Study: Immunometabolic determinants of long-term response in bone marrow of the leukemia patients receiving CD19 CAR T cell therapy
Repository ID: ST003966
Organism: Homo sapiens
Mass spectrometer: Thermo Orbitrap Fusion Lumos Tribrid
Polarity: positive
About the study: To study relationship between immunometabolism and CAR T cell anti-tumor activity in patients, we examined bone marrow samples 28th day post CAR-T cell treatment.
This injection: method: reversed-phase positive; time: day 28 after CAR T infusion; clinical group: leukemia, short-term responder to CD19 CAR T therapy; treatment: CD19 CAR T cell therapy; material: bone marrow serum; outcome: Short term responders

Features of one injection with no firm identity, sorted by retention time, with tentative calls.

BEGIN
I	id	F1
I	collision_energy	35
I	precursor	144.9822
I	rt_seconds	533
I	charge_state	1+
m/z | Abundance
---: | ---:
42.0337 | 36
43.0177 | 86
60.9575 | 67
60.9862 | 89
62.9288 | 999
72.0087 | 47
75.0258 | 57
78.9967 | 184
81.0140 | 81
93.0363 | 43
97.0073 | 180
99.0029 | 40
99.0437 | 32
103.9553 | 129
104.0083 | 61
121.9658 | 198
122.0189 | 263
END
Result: Reads as inorganic or metal-containing ion. The spectrum may be mixed.

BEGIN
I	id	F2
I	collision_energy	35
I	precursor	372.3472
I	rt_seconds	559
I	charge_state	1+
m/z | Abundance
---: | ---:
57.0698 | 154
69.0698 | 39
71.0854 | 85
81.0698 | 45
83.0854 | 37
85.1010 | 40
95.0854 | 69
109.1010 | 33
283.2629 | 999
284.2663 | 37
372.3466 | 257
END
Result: [M]+ of C22H46NO3; probably 2-hexadecanoyloxyethyl-(2-hydroxyethyl)-dimethylazanium, CCCCCCCCCCCCCCCC(=O)OCC[N+](C)(C)CCO or a near isomer.
Ranked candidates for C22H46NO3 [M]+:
  2-hexadecanoyloxyethyl-(2-hydroxyethyl)-dimethylazanium, CCCCCCCCCCCCCCCC(=O)OCC[N+](C)(C)CCO: 0.77
  none of these: 0.23

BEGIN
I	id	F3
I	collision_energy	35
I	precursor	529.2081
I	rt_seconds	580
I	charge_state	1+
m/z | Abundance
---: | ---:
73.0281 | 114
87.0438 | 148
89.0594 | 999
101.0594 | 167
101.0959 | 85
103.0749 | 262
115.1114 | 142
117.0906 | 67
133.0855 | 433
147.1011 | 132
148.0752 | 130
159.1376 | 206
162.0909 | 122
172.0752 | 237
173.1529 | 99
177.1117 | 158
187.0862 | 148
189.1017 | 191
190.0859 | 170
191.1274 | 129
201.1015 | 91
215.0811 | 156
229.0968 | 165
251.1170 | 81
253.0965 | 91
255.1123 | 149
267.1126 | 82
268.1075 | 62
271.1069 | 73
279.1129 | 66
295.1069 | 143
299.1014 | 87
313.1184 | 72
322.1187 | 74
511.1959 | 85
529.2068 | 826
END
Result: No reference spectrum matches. Tentative formulas, best first: C29H29N4O6+ (score 0.57, explains 100%). The first would be C29H28N4O6 as [M+H]+. Fragments with one fitting formula: 133.0855 C6H13O3+, 103.0749 C5H11O2+, 89.0594 C4H9O2+. Often a marker: 133.0855 (polyethylene glycol unit), 89.0594 (polyethylene glycol unit); isomers are possible. The spectrum may be mixed.
